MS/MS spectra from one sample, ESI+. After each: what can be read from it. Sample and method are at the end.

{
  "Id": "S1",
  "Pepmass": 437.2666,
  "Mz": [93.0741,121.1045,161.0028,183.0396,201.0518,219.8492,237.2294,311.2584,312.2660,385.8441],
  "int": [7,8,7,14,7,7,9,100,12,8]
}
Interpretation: C21H42O7P+; most likely C21H41O7P as [M+H]+. No structure assigned. Class: Glycerophospholipids. Elutes at 5.4 min.
Assigned peaks: 201.0518 = C5H14O6P+; 311.2584 = C19H35O3+

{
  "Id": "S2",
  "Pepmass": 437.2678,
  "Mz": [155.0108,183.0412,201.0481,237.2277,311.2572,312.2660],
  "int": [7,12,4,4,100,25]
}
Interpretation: Tentative composition C21H42O7P+. A better scan would help confirm this. Elutes at 5.5 min.
Assigned peaks: 155.0108 = C3H8O5P+; 183.0412 = C5H12O5P+; 311.2572 = C19H35O3+

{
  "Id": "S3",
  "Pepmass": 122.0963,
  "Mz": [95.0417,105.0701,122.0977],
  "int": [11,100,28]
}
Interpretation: Ion formula C8H12N+; adduct and structure open. A better scan would help confirm this. Elutes at 5.5 min.
Assigned peaks: 105.0701 = C8H9+ (loss of NH3)

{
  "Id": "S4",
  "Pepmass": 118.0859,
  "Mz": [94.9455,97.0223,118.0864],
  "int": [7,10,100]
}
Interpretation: Tentative composition C5H12NO2+. A better scan would help confirm this. Elutes at 5.5 min.

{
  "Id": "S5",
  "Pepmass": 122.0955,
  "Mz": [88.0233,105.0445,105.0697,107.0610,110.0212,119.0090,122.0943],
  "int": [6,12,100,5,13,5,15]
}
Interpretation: Tentative composition C8H12N+. A better scan would help confirm this. Elutes at 5.6 min.
Assigned peaks: 105.0697 = C8H9+ (loss of NH3)

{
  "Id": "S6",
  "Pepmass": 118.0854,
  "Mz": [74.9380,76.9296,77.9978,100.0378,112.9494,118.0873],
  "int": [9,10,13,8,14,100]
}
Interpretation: Tentative composition C5H12NO2+. A better scan would help confirm this. Elutes at 5.7 min.

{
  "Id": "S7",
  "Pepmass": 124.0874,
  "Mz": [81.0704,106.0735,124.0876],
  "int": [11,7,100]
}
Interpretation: Tentative composition C6H10N3+. A better scan would help confirm this. Elutes at 5.8 min.

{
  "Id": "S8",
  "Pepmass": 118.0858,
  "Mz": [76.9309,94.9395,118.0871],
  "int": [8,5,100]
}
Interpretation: Tentative composition C5H12NO2+. A better scan would help confirm this. Elutes at 5.8 min.

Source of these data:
Organism listed for the study: Homo sapiens
Instrument: maXis
Sample metadata: setting: anaerobic; material: culture supernatant; strain: Fusobacterium sp. CM21; medium: tryptic soy broth; method: C18 reverse phase, positive ESI, maXis Impact HD; extract: SPE, 100% methanol elution
Project: HMP cultures full set
Keywords: bacteria, cultures, gut
